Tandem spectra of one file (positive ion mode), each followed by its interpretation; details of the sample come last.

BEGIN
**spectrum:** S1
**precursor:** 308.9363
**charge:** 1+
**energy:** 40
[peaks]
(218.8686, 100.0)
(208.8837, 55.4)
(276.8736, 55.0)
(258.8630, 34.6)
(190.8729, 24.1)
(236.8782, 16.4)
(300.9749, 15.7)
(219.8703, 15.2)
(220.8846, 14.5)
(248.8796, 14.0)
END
Likely inorganic or metal-containing ion. The spectrum may be mixed. Retention 1.1 min.

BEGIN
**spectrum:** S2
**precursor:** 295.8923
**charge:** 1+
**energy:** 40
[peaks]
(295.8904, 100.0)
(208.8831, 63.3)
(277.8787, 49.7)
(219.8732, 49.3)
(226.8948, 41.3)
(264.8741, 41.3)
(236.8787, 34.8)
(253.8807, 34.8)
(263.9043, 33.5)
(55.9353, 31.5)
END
Likely inorganic or metal-containing ion. The spectrum may be mixed. Retention 1.0 min.

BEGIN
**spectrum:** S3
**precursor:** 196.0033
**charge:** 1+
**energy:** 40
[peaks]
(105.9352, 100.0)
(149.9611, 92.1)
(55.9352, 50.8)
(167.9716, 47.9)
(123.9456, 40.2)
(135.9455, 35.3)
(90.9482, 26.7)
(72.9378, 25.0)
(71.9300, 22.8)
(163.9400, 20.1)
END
Likely inorganic or metal-containing ion. Retention 1.1 min.

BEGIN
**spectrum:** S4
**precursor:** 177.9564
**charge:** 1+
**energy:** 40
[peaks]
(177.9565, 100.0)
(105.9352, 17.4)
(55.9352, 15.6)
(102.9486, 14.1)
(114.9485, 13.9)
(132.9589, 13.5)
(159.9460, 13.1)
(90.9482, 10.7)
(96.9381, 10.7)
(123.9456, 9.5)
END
Likely inorganic or metal-containing ion. Retention 1.0 min.

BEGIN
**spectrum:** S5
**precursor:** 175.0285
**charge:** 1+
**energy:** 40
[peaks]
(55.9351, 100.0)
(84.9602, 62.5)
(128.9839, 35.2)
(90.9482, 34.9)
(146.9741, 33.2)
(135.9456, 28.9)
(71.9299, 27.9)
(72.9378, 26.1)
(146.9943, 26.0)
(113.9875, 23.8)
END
Likely inorganic or metal-containing ion. The spectrum may be mixed. Retention 1.0 min.

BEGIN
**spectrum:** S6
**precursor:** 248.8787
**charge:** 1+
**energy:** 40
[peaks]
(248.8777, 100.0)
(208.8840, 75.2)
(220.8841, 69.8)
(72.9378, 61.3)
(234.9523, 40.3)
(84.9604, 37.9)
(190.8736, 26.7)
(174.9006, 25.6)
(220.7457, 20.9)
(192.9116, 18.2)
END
Likely inorganic or metal-containing ion. The spectrum may be mixed. Retention 1.0 min.

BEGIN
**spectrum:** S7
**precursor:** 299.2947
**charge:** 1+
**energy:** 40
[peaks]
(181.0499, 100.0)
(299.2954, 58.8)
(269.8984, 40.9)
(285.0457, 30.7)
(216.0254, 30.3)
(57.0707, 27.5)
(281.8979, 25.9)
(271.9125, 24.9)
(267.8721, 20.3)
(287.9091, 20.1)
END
Tentative composition C19H39O2+. Some main peaks are unassigned, so the spectrum may be mixed. The spectrum may be mixed. Retention 1.1 min.

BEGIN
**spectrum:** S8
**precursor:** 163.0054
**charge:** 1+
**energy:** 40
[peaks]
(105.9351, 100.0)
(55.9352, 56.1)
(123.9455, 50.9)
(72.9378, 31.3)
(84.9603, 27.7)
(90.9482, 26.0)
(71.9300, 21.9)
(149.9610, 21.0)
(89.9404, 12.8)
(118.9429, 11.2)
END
Likely inorganic or metal-containing ion. The spectrum may be mixed. Retention 1.0 min.

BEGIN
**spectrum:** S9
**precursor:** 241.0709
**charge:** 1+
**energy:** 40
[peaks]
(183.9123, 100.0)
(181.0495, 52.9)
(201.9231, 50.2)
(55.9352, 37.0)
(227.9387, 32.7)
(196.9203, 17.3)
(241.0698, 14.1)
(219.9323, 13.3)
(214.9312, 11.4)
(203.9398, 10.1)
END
Likely inorganic or metal-containing ion. The spectrum may be mixed. Retention 1.0 min.

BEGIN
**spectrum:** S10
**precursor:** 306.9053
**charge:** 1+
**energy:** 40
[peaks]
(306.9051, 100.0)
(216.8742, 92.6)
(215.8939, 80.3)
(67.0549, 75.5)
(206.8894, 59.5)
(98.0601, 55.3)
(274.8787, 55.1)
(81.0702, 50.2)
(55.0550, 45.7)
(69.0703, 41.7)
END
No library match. No confident formula. Precursor loses CH4O to 274.8787. Fragments with one fitting formula: 98.0601 C5H8NO+, 81.0702 C6H9+, 69.0703 C5H9+, 67.0549 C5H7+, 55.0550 C4H7+. The spectrum may be mixed. Retention 1.0 min.

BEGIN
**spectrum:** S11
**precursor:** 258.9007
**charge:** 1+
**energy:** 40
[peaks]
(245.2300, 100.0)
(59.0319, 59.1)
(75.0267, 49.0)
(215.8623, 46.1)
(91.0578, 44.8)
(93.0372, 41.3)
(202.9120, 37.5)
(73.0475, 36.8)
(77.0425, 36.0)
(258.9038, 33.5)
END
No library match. No confident formula. The spectrum may be mixed. Retention 1.0 min.

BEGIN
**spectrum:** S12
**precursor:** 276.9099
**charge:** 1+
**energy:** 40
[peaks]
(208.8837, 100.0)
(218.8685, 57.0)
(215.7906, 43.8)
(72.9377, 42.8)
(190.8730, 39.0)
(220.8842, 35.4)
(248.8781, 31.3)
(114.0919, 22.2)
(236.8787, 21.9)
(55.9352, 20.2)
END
Likely inorganic or metal-containing ion. The spectrum may be mixed. Retention 1.1 min.

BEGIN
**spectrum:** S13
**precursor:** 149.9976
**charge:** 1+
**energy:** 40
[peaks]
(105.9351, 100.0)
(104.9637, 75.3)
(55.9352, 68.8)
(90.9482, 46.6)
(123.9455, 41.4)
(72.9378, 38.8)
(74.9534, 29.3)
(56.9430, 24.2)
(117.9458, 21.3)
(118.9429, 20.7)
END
Likely inorganic or metal-containing ion. The spectrum may be mixed. Retention 1.1 min.

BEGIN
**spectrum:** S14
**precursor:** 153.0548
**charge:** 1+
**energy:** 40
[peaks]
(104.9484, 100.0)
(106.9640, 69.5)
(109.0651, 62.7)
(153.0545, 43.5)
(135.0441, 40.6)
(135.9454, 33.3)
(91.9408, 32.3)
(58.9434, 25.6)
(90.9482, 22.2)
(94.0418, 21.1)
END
Likely formula C8H8O3 ([M+H]+, ion C8H9O3+). Some main peaks are unassigned, so the spectrum may be mixed. The spectrum may be mixed. Retention 1.1 min.

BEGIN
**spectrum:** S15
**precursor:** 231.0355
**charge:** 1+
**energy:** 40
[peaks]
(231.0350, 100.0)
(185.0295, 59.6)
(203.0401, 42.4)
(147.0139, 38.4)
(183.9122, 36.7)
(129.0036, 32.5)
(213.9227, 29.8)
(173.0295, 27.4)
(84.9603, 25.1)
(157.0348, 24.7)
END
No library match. No confident formula. Precursor loses CO to 203.0401, CH2O2 to 185.0295, C2H2O3 to 157.0348. The spectrum may be mixed. Retention 1.1 min.

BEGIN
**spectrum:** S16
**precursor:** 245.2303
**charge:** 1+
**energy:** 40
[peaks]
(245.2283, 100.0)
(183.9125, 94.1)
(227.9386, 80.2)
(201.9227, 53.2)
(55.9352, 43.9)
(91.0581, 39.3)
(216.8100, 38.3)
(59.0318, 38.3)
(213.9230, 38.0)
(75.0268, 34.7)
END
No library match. No confident formula. The spectrum may be mixed. Retention 1.0 min.

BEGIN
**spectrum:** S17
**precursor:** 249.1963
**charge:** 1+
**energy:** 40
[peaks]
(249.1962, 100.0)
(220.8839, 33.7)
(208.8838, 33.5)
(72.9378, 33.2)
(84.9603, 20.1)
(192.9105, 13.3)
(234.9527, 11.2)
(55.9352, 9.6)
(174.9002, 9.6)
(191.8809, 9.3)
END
Likely inorganic or metal-containing ion. The spectrum may be mixed. Retention 1.1 min.

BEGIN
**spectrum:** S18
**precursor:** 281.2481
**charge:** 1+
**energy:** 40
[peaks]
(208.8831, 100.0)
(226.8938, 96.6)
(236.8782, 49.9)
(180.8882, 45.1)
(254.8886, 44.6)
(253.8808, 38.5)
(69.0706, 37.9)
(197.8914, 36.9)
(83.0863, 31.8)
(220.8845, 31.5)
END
Tentative composition C18H33O2+. Another ion of the same compound would help confirm this. Some main peaks are unassigned, so the spectrum may be mixed. The spectrum may be mixed. Retention 1.1 min.

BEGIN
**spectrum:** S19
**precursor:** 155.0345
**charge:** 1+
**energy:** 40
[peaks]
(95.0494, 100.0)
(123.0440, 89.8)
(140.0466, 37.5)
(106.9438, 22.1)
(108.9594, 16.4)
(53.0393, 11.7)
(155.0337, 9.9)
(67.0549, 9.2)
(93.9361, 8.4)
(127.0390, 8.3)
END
Likely formula C7H6O4 ([M+H]+, ion C7H7O4+). The spectrum may be mixed. Retention 1.1 min.

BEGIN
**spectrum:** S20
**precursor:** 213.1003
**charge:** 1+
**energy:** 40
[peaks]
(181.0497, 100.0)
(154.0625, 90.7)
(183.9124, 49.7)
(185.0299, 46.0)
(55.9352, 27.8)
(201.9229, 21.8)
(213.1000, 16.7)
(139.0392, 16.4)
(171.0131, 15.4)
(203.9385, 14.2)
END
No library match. No confident formula. Fragments with one fitting formula: 139.0392 C7H7O3+. The spectrum may be mixed. Retention 1.1 min.

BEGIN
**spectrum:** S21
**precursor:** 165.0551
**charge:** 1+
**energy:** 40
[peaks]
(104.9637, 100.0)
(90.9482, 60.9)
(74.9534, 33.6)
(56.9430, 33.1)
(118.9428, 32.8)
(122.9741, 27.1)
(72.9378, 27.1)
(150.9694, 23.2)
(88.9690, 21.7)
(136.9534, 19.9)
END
Likely inorganic or metal-containing ion. The spectrum may be mixed. Retention 1.0 min.

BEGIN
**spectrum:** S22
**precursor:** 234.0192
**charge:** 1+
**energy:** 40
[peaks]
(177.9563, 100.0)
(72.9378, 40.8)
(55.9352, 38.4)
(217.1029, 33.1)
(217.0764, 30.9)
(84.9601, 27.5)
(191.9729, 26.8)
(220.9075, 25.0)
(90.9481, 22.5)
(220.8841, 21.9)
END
Likely inorganic or metal-containing ion. The spectrum may be mixed. Retention 1.1 min.

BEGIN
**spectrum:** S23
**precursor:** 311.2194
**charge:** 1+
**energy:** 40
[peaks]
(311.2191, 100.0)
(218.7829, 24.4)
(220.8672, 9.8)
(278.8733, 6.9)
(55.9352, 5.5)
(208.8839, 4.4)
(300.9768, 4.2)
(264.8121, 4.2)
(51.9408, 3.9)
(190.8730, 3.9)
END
The ion is C16H32NaO4+. Another ion of the same compound would help confirm this. Retention 1.1 min.

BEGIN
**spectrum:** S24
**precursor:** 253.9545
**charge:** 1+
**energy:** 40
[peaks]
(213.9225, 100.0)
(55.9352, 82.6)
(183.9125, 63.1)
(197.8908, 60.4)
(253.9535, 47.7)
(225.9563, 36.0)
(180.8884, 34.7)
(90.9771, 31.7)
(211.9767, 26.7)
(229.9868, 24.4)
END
Likely inorganic or metal-containing ion. The spectrum may be mixed. Retention 1.0 min.

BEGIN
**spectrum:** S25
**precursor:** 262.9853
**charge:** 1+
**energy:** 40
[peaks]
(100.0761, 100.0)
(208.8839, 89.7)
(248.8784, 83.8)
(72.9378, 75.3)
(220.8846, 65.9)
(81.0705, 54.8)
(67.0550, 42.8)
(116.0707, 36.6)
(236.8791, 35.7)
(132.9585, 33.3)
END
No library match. No confident formula. The spectrum may be mixed. Retention 1.0 min.

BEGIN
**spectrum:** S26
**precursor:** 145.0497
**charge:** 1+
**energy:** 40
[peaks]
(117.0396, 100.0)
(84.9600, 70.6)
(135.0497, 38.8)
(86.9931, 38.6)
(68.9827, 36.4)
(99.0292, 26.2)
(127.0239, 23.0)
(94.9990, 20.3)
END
Tentative composition C6H9O4+. A better scan would help confirm this. Some main peaks are unassigned, so the spectrum may be mixed. The spectrum may be mixed. Retention 1.1 min.

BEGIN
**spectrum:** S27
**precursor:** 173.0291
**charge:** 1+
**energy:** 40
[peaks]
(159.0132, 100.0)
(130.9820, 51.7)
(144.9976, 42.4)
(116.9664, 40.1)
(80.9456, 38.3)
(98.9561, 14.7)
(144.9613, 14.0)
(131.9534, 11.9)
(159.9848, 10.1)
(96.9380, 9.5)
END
Reads as magnesium adduct ion (MgC4H6N4ONa+). The spectrum may be mixed. Retention 1.1 min.

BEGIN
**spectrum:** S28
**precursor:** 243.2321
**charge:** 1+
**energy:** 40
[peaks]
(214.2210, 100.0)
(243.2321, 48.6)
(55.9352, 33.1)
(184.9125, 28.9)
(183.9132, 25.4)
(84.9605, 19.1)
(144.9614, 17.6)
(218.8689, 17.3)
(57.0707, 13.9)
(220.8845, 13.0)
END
Likely inorganic or metal-containing ion. The spectrum may be mixed. Retention 1.1 min.

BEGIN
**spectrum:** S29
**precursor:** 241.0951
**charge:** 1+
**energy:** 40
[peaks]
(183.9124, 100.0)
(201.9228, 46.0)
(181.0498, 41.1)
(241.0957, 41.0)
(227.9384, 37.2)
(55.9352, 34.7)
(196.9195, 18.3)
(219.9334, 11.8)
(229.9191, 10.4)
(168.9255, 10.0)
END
Likely inorganic or metal-containing ion. The spectrum may be mixed. Retention 1.1 min.

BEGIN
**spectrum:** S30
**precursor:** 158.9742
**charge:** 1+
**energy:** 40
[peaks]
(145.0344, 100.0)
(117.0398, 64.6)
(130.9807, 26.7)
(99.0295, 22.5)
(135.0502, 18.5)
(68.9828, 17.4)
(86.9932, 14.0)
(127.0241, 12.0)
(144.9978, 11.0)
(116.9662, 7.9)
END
Likely inorganic or metal-containing ion. A better scan would help confirm this. The spectrum may be mixed. Retention 1.1 min.

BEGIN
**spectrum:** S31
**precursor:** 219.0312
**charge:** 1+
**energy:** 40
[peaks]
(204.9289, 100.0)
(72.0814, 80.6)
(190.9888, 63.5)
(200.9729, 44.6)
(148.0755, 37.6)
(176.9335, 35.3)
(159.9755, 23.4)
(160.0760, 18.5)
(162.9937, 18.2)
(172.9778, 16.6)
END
Likely inorganic or metal-containing ion. The spectrum may be mixed. Retention 1.1 min.

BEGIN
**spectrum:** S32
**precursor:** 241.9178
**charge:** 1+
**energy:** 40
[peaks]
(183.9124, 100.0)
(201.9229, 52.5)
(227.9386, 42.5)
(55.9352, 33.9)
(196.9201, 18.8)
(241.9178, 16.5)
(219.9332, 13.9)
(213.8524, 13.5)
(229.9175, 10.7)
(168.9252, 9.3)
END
Likely inorganic or metal-containing ion. The spectrum may be mixed. Retention 1.0 min.

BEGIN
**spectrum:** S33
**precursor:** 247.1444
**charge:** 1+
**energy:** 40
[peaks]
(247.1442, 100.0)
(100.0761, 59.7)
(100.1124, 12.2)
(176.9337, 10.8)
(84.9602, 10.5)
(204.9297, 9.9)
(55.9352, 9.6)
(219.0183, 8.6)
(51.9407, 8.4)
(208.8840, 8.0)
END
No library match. Tentative formulas, best first: C14H19N2O2+ (score 0.13, explains 27%). Fragments with one fitting formula: 100.1124 C6H14N+, 100.0761 C5H10NO+. The spectrum may be mixed. Retention 1.1 min.

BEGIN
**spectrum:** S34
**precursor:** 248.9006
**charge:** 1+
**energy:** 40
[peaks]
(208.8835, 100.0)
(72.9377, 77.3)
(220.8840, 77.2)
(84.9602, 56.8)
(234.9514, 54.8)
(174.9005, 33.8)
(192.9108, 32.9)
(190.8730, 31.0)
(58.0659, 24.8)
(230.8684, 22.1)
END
Likely inorganic or metal-containing ion. The spectrum may be mixed. Retention 1.0 min.

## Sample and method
Organism or sample type: Triticum aestivum
Instrument: Thermo Q Exactive HF-X Orbitrap
Strain: Zhengmai 7698
Method: positive polarity, C18
Material: grain
Extract: 80% methanol
Sample: sample source: wheat grains; cultivar: ZM7698
Project: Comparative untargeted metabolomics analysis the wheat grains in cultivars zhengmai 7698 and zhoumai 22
